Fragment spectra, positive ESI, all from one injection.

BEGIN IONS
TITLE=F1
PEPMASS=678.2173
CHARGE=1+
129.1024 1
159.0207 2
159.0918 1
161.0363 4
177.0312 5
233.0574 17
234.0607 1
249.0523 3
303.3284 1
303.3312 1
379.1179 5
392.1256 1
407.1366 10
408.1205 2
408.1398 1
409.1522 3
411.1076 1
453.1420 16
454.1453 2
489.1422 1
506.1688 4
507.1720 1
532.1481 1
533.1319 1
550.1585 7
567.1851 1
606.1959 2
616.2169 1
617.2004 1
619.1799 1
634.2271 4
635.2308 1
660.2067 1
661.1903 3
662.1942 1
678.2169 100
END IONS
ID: Mass differences fit NH3 to 661.1903, CO2 to 634.2271. Ranked ion formulas (unconfirmed): C33H37NNaO13+ (score 0.08, explains 91%). Elutes at 253 s.

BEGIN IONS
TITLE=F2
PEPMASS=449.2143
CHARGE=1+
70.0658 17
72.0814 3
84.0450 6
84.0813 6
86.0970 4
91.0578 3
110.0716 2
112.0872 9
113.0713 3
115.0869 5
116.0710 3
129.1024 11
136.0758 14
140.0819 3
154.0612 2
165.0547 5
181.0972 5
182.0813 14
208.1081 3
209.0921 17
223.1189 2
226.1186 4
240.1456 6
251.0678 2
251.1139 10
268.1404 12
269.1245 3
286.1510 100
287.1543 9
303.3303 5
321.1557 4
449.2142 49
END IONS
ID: Likely formula C20H28N6O6 ([M+H]+, ion C20H29N6O6+). A better scan would help confirm this. Elutes at 254 s.
Peak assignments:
  70.0658 = C4H8N+
  84.0450 = C4H6NO+
  84.0813 = C5H10N+
  86.0970 = C5H12N+
  112.0872 = C5H10N3+
  115.0869 = C5H11N2O+
  136.0758 = C8H10NO+
  165.0547 = C9H9O3+
  181.0972 = C9H13N2O2+
  182.0813 = C9H12NO3+
  209.0921 = C10H13N2O3+
  240.1456 = C10H18N5O2+
  251.1139 = C11H15N4O3+
  268.1404 = C11H18N5O3+
  286.1510 = C11H20N5O4+
  321.1557 = C15H21N4O4+
  449.2142 = C20H29N6O6+ (precursor)

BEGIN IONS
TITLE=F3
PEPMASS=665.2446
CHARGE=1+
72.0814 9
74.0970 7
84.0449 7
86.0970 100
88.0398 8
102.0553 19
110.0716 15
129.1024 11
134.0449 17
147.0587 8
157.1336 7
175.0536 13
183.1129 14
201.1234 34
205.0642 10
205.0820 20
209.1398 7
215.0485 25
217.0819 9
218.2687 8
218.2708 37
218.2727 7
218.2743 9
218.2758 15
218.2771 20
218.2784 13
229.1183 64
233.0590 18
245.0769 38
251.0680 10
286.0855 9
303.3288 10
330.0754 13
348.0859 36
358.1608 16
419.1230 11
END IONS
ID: Small ions: 157.1336 C8H17N2O+, 110.0716 C5H8N3+, 102.0553 C4H8NO2+, 88.0398 C3H6NO2+, 86.0970 C5H12N+, 84.0449 C4H6NO+. Elutes at 259 s.

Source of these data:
Organism or sample type: Vipera
Acquired on: Q Exactive HF
Preparation in this study: Venom samples analysed native or reduced with TCEP; top-down LC-MS/MS on Q Exactive HF.
Run details: material: venom; treatment: reduced with TCEP
Study: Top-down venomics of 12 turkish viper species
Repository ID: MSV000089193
